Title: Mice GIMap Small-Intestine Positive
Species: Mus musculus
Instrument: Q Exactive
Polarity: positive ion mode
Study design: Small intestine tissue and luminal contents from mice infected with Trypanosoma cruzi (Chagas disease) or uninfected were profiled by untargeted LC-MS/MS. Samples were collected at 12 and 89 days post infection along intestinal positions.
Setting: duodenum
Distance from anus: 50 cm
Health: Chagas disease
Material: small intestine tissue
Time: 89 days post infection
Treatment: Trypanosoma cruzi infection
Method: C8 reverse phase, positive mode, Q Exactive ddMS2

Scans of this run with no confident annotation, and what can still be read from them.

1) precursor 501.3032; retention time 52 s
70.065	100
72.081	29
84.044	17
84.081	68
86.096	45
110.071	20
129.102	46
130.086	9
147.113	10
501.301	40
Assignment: Ion formula probably C22H41N6O7+.
Fragment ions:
- m/z 70.065 C4H8N+
- m/z 72.081 C4H10N+
- m/z 84.044 C4H6NO+
- m/z 84.081 C5H10N+
- m/z 86.096 C5H12N+
- m/z 110.071 C5H8N3+
- m/z 129.102 C6H13N2O+
- m/z 130.086 C6H12NO2+
- m/z 147.113 C6H15N2O2+
- m/z 501.301 C22H41N6O7+ precursor

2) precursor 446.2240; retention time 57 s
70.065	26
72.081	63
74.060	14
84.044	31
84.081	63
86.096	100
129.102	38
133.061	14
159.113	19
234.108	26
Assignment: Ion C18H32N5O8+, likely [M+H]+ of C18H31N5O8; structure open.
Fragment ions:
- m/z 70.065 C4H8N+
- m/z 72.081 C4H10N+
- m/z 74.060 C3H8NO+
- m/z 84.044 C4H6NO+
- m/z 84.081 C5H10N+
- m/z 86.096 C5H12N+
- m/z 129.102 C6H13N2O+
- m/z 133.061 C4H9N2O3+
- m/z 159.113 C7H15N2O2+
- m/z 234.108 C8H16N3O5+

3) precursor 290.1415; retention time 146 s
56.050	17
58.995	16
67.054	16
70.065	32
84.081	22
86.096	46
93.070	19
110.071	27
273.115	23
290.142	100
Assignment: Ion C13H24NO4S+, likely [M+H]+ of C13H23NO4S; structure open.
Chance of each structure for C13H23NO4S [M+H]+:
- COC(=O)CCCCCCCC1NC(C(=O)O)CS1 (in silico) 0.21
- none of these 0.79
Fragment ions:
- m/z 56.050 C3H6N+
- m/z 58.995 C2H3S+
- m/z 67.054 C5H7+
- m/z 70.065 C4H8N+
- m/z 84.081 C5H10N+
- m/z 86.096 C5H12N+
- m/z 93.070 C7H9+
- m/z 273.115 C13H21O4S+ loss of NH3
- m/z 290.142 C13H24NO4S+ precursor

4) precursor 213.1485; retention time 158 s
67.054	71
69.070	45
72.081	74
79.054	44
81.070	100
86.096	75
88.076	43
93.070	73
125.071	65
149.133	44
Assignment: Neutral losses: CH2O2 + H2O to 149.133. Small ions: 149.133 C11H17+, 93.070 C7H9+, 81.070 C6H9+, 79.054 C6H7+, 69.070 C5H9+, 67.054 C5H7+.

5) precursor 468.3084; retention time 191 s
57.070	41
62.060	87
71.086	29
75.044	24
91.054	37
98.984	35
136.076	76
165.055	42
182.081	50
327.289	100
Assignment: Ion formula C22H47NO7P+; adduct and structure open. Class: Glycerophospholipids. This scan alone may not settle the call.
Fragment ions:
- m/z 57.070 C4H9+
- m/z 62.060 C2H8NO+
- m/z 71.086 C5H11+
- m/z 75.044 C3H7O2+
- m/z 91.054 C7H7+
- m/z 98.984 H4O4P+
- m/z 136.076 C8H10NO+
- m/z 165.055 C9H9O3+
- m/z 182.081 C9H12NO3+
- m/z 327.289 C20H39O3+

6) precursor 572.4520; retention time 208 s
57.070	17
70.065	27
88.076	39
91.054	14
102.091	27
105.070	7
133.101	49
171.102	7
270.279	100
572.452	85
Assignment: Tentative formulas, best first: C32H62NO7+, score 0.87. Assuming C32H62NO7+: main product ions: 270.279 C17H36NO+, 171.102 C9H15O3+, 133.101 C10H13+, 105.070 C8H9+, 91.054 C7H7+, 57.070 C4H9+.

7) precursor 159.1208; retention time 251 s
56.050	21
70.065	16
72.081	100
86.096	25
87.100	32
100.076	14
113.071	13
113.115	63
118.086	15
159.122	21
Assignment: Ion C8H16NO2+, likely [M+H]+ of C8H15NO2; structure open. The selected precursor is its M+1 isotope peak.

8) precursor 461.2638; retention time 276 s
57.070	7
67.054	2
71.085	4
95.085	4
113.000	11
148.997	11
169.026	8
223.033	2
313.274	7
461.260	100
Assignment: Tentative formulas, best first: C21H43NaO7P+, score 0.77. The first would be C21H43O7P as [M+Na]+. Assuming C21H43NaO7P+: fragments: 313.274 C19H37O3+, 223.033 C5H13NaO6P+, 148.997 C2H7NaO4P+, 95.085 C7H11+, 71.085 C5H11+, 67.054 C5H7+, 57.070 C4H9+.
